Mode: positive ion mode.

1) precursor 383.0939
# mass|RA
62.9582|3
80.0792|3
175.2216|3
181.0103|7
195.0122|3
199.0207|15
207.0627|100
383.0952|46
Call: Best ion formula, uncertain: C15H20NaO10+. Estimated probability 0.54. It comes off at 282 s.
Assigned peaks: 383.0952 = C15H20NaO10+ (precursor) | 207.0627 = C9H12NaO4+ (C6H8O6 lost) | 199.0207 = C6H8NaO6+ (C9H12O4 lost) | 181.0103 = C6H6NaO5+

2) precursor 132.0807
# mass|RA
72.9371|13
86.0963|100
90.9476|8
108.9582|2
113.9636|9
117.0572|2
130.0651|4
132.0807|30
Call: Best ion formula, uncertain: C9H10N+. Possibly formed in the source. Some main peaks are unassigned, so the spectrum may be mixed. It comes off at 290 s.

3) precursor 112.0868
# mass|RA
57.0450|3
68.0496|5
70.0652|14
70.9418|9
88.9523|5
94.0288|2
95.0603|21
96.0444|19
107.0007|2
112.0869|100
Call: C5H10N3+; most likely C5H9N3 as [M+H]+. No structure assigned. Estimated probability 0.87. It comes off at 295 s.
Chance of each structure for C5H9N3 [M+H]+: 0.20 2,5-dihydropyrrole-1-carboximidamide, N=C(N)N1CC=CC1 | 0.06 5-imino-3,4-dihydro-2H-pyridin-6-amine, N=C1CCCN=C1N | 0.05 6-methyl-4,5-dihydropyrimidin-2-amine, CC1=NC(N)=NCC1 | 0.69 not listed
Assigned peaks: 112.0869 = C5H10N3+ (precursor) | 95.0603 = C5H7N2+ (NH3 lost) | 70.0652 = C4H8N+ (CH2N2 lost) | 68.0496 = C4H6N+ (CH4N2 lost) | 57.0450 = C2H5N2+ (C3H5N lost)

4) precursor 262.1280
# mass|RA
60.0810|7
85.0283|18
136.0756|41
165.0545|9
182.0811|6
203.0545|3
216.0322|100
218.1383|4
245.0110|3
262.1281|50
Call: The ion is C11H20NO6+. It comes off at 298 s.

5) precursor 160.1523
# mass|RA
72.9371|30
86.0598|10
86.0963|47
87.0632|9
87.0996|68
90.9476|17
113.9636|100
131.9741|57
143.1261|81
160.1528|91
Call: The ion is C8H19N2O+. What was isolated is the M+1 isotope of that ion. It comes off at 301 s.

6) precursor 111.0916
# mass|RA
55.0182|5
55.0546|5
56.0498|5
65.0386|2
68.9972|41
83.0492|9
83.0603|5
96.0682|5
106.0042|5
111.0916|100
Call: The ion is C6H11N2+. It comes off at 301 s.

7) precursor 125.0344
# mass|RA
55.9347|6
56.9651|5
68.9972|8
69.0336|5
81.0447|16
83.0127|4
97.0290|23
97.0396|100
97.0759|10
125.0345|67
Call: Tentatively Pyrazinoic acid, O=C(O)c1cnccn1 (C5H4N2O2, [M+H]+). Likely class: Diazines. Estimated probability 0.70. It comes off at 306 s.
Chance of each structure for C5H4N2O2 [M+H]+: 0.70 Pyrazinoic acid, O=C(O)c1cnccn1 | 0.07 7-hydroxy-1,4-diazepin-5-one, O=c1cc(O)nccn1 | 0.04 1,6-dihydrofuro[3,4-d]imidazol-4-one, O=C1OCc2[nH]cnc21 | 0.19 not listed
Assigned peaks: 125.0345 = C5H5N2O2+ (precursor) | 97.0396 = C4H5N2O+ (CO lost) | 83.0127 = C4H3O2+ (CH2N2 lost) | 81.0447 = C4H5N2+ (CO2 lost) | 69.0336 = C4H5O+ (CN2O lost) | 68.9972 = C3HO2+ (C2H4N2 lost)

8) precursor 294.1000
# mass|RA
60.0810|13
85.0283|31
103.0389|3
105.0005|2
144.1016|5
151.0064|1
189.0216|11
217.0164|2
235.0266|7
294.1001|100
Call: C11H20NO6S+; most likely C11H19NO6S as [M+H]+. No structure assigned. Likely class: Fatty Acyls. Estimated probability 0.88. It comes off at 312 s.
Chance of each structure for C11H19NO6S [M+H]+: 0.20 C[N+](C)(C)CC(CC(=O)[O-])OC(=O)CSCC(=O)O (in silico) | 0.80 not listed
Assigned peaks: 294.1001 = C11H20NO6S+ (precursor) | 235.0266 = C8H11O6S+ (C3H9N lost) | 217.0164 = C8H9O5S+ (C3H11NO lost) | 189.0216 = C7H9O4S+ (C4H11NO2 lost) | 144.1016 = C7H14NO2+ (C4H6O4S lost) | 105.0005 = C3H5O2S+ (C8H15NO4 lost) | 103.0389 = C4H7O3+ (C7H13NO3S lost) | 85.0283 = C4H5O2+ | 60.0810 = C3H10N+

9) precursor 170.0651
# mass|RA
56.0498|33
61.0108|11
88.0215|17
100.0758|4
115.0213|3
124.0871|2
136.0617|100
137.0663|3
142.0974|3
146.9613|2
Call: Low-mass fragments fit 56.0498 C3H6N+. No formula scored well. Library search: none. It comes off at 316 s.

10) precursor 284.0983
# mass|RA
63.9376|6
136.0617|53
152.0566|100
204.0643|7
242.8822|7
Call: C10H14N5O5+; most likely C10H13N5O5 as [M+H]+. No structure assigned. Estimated probability 0.77. It comes off at 326 s.
Chance of each structure for C10H13N5O5 [M+H]+: 0.34 Guanosine, Nc1nc2c(ncn2C2OC(CO)C(O)C2O)c(=O)[nH]1 | 0.04 Nc1c2ncn(C3OC(CO)C(O)C3O)c2nc[n+]1[O-] | 0.04 Crotonoside, Nc1nc(O)nc2c1ncn2C1OC(CO)C(O)C1O | 0.58 not listed
Assigned peaks: 152.0566 = C5H6N5O+ (C5H8O4 lost) | 136.0617 = C5H6N5+ (C5H8O5 lost)

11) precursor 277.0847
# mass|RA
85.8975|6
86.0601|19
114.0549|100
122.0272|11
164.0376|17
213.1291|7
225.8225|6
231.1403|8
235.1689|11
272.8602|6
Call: C10H17N2O5S+; most likely C10H16N2O5S as [M+H]+. No structure assigned. Likely class: Carboxylic acids and derivatives. Estimated probability 0.80. It comes off at 336 s.
Assigned peaks: 164.0376 = C5H10NO3S+ (C5H7NO2 lost) | 122.0272 = C3H8NO2S+ (C7H9NO3 lost) | 114.0549 = C5H8NO2+ (C5H9NO3S lost) | 86.0601 = C4H8NO+ (C6H9NO4S lost)

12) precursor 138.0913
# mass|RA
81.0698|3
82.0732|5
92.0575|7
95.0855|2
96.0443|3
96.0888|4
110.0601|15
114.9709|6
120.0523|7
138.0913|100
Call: C8H12NO+; most likely C8H11NO as [M+H]+. No structure assigned. It comes off at 336 s.

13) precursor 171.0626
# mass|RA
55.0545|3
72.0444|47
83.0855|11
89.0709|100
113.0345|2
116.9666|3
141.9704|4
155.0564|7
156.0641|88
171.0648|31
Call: Best ion formula, uncertain: C6H12NaO4+. This spectrum alone may not be enough to confirm it. It comes off at 337 s.

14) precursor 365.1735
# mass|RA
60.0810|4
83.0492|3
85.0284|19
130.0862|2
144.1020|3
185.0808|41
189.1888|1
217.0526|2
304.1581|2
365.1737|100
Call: C15H29N2O6S+; most likely C15H28N2O6S as [M+H]+. No structure assigned. Estimated probability 0.72. It comes off at 345 s.
Chance of each structure for C15H28N2O6S [M+H]+: 0.12 CC(SCC(N)C(=O)O)C(C)C(=O)OC(CC(=O)[O-])C[N+](C)(C)C (in silico) | 0.88 not listed
Assigned peaks: 365.1737 = C15H29N2O6S+ (precursor) | 304.1581 = C14H26NO4S+ (CH3NO2 lost) | 217.0526 = C9H13O4S+ (C6H16N2O2 lost) | 185.0808 = C9H13O4+ (C6H16N2O2S lost) | 144.1020 = C7H14NO2+ | 130.0862 = C6H12NO2+ | 85.0284 = C4H5O2+ | 83.0492 = C5H7O+ | 60.0810 = C3H10N+

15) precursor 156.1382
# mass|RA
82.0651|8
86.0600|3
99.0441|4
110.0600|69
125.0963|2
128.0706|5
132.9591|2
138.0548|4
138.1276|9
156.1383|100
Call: C9H18NO+; most likely C9H17NO as [M+H]+. No structure assigned. It comes off at 347 s.

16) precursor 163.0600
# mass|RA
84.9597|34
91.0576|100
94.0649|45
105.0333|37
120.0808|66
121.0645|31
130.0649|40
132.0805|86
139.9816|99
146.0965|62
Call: Low-mass fragments fit 94.0649 C6H8N+. No formula scored well. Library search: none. It comes off at 353 s.

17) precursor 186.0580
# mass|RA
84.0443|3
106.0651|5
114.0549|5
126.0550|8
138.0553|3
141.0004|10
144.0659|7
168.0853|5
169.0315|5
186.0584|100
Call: C8H12NO2S+; most likely C8H11NO2S as [M+H]+. No structure assigned. Estimated probability 0.72. It comes off at 354 s.
Chance of each structure for C8H11NO2S [M+H]+: 0.12 2-(benzenesulfonyl)ethanamine, NCCS(=O)(=O)c1ccccc1 | 0.88 not listed
Assigned peaks: 186.0584 = C8H12NO2S+ (precursor) | 169.0315 = C8H9O2S+ (NH3 lost) | 141.0004 = C6H5O2S+ (C2H7N lost) | 138.0553 = C7H8NO2+ (CH4S lost) | 126.0550 = C6H8NO2+ (C2H4S lost) | 114.0549 = C5H8NO2+ (C3H4S lost) | 106.0651 = C7H8N+ (CH4O2S lost) | 84.0443 = C4H6NO+ (C4H6OS lost)

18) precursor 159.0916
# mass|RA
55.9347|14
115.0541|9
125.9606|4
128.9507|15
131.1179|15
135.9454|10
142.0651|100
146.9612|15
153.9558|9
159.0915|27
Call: C10H11N2+; most likely C10H10N2 as [M+H]+. No structure assigned. Estimated probability 0.87. It comes off at 355 s.
Assigned peaks: 159.0915 = C10H11N2+ (precursor) | 142.0651 = C10H8N+ (NH3 lost) | 115.0541 = C9H7+ (CH4N2 lost)

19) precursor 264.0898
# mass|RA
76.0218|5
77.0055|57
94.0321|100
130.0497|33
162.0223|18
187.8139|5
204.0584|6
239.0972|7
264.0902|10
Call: Best ion formula, uncertain: C10H18NO5S+. Likely class: Carboxylic acids and derivatives. Estimated probability 0.70. It comes off at 358 s.
Assigned peaks: 264.0902 = C10H18NO5S+ (precursor) | 162.0223 = C5H8NO3S+ (C5H10O2 lost) | 130.0497 = C5H8NO3+ (C5H10O2S lost) | 94.0321 = C2H8NOS+ (C8H10O4 lost) | 77.0055 = C2H5OS+ (C8H13NO4 lost) | 76.0218 = C2H6NS+ (C8H12O5 lost)

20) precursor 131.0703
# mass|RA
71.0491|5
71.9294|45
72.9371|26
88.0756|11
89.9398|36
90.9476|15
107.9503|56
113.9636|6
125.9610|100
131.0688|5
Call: Likely inorganic or metal-containing ion. Estimated probability 0.80. It comes off at 358 s.

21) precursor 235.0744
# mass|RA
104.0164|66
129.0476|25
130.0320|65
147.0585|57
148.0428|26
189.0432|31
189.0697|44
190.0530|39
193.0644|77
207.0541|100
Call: The ion is C8H15N2O4S+. Likely class: Carboxylic acids and derivatives. Estimated probability 0.99. It comes off at 359 s.
Assigned peaks: 193.0644 = C6H13N2O3S+ (C2H2O lost) | 190.0530 = C7H12NO3S+ (CH3NO lost) | 189.0697 = C7H13N2O2S+ (CH2O2 lost) | 148.0428 = C5H10NO2S+ (C3H5NO2 lost) | 147.0585 = C5H11N2OS+ (C3H4O3 lost) | 130.0320 = C5H8NOS+ (C3H7NO3 lost) | 129.0476 = C5H9N2S+ (C3H6O4 lost) | 104.0164 = C3H6NOS+ (C5H9NO3 lost)

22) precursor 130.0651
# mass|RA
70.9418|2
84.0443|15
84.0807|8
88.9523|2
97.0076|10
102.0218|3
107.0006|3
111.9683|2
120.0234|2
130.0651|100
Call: Best ion formula, uncertain: C9H8N+. It comes off at 364 s.

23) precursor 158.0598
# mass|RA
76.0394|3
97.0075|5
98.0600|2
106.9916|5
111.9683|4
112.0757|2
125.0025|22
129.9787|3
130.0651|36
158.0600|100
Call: The ion is C10H8NO+. Possibly formed in the source. It comes off at 365 s.

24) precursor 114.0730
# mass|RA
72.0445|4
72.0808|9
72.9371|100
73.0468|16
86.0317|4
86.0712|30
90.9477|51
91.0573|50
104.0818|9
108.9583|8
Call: No formula scored well. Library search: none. It comes off at 371 s.

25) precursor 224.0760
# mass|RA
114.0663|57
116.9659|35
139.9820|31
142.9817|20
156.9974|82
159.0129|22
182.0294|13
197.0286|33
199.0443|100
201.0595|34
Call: Losses from the precursor: C3H6 to 182.0294. Low-mass fragments fit 114.0663 C4H8N3O+. No formula scored well. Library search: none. It comes off at 375 s.

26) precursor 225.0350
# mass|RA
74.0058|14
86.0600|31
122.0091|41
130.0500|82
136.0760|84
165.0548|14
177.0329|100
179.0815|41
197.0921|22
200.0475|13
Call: Losses from the precursor: CH4S to 177.0329. No formula scored well. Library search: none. It comes off at 381 s.

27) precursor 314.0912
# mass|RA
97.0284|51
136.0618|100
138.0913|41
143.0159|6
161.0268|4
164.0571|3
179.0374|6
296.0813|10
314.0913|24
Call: Likely 5'-Deoxy-5'-(methylsulfinyl)adenosine, C[S+]([O-])CC1OC(n2cnc3c(N)ncnc32)C(O)C1O (C11H15N5O4S, [M+H]+). Likely class: 5'-deoxyribonucleosides. Estimated probability 0.71. It comes off at 382 s.
Chance of each structure for C11H15N5O4S [M+H]+: 0.71 5'-Deoxy-5'-(methylsulfinyl)adenosine, C[S+]([O-])CC1OC(n2cnc3c(N)ncnc32)C(O)C1O | 0.29 not listed
Assigned peaks: 314.0913 = C11H16N5O4S+ (precursor) | 296.0813 = C11H14N5O3S+ (H2O lost) | 179.0374 = C6H11O4S+ (C5H5N5 lost) | 143.0159 = C6H7O2S+ (C5H9N5O2 lost) | 138.0913 = C8H12NO+ (C3H4N4O3S lost) | 136.0618 = C5H6N5+ protonated adenine | 97.0284 = C5H5O2+

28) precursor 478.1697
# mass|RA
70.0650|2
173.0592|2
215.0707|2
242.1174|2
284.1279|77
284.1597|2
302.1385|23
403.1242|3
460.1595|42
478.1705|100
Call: Tentatively CN1CCC23c4c5ccc(OC6OC(C(=O)O)C(O)C(O)C6O)c4OC2C(=O)CCC3(O)C1C5 or a related isomer (C23H27NO10, [M+H]+). Likely class: Phenanthrenes and derivatives. Estimated probability 0.52. It comes off at 383 s.
Chance of each structure for C23H27NO10 [M+H]+: 0.41 CN1CCC23c4c5ccc(OC6OC(C(=O)O)C(O)C(O)C6O)c4OC2C(=O)CCC3(O)C1C5 | 0.03 CN1CCC23c4c5ccc(OC6OC(C(=O)O)C(O)C(O)C6O)c4OC2(O)C(O)C=CC3C1C5 | 0.56 not listed
Assigned peaks: 478.1705 = C23H28NO10+ (precursor) | 460.1595 = C23H26NO9+ (H2O lost) | 302.1385 = C17H20NO4+ (C6H8O6 lost) | 284.1279 = C17H18NO3+ (C6H10O7 lost)

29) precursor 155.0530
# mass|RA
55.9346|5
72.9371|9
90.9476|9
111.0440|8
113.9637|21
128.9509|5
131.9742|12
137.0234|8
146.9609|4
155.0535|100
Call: No formula scored well. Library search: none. It comes off at 385 s.

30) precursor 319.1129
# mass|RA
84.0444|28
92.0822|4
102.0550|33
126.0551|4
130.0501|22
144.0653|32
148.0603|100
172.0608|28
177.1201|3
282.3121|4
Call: Tentatively CC(=O)NC(CCC(=O)O)C(=O)NC(CCC(=O)O)C(=O)O or a related isomer (C12H18N2O8, [M+H]+). Likely class: Carboxylic acids and derivatives. Estimated probability 0.66. It comes off at 387 s.
Chance of each structure for C12H18N2O8 [M+H]+: 0.66 CC(=O)NC(CCC(=O)O)C(=O)NC(CCC(=O)O)C(=O)O | 0.34 not listed
Assigned peaks: 172.0608 = C7H10NO4+ (C5H9NO4 lost) | 148.0603 = C5H10NO4+ (C7H9NO4 lost) | 144.0653 = C6H10NO3+ (C6H9NO5 lost) | 130.0501 = C5H8NO3+ (C7H11NO5 lost) | 126.0551 = C6H8NO2+ (C6H11NO6 lost) | 102.0550 = C4H8NO2+ | 84.0444 = C4H6NO+

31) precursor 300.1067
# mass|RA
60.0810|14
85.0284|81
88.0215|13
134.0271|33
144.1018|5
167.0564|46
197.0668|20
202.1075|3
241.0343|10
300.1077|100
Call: The ion is C13H18NO7+. A better scan would help confirm this. It comes off at 388 s.

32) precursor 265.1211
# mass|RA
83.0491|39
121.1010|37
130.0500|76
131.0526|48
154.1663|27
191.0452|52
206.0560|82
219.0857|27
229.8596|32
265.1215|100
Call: The ion is C10H21N2O4S+. A better scan would help confirm this. It comes off at 396 s.

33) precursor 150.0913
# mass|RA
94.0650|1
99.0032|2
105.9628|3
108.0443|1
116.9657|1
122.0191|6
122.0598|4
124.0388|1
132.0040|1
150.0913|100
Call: Best ion formula, uncertain: C9H12NO+. It comes off at 399 s.

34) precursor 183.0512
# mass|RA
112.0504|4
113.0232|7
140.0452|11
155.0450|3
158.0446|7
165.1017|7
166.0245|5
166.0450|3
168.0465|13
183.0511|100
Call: C6H7N4O3+; most likely C6H6N4O3 as [M+H]+. No structure assigned. It comes off at 400 s.

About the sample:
Source: Homo sapiens
Preparation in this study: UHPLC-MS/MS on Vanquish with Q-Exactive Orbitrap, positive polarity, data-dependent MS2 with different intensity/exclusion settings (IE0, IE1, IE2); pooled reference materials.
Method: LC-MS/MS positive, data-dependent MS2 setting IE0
Treatment: smokers
Material: urine
Study: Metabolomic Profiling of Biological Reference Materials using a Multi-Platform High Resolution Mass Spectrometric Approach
Keywords: Metabolomics, Biofluid
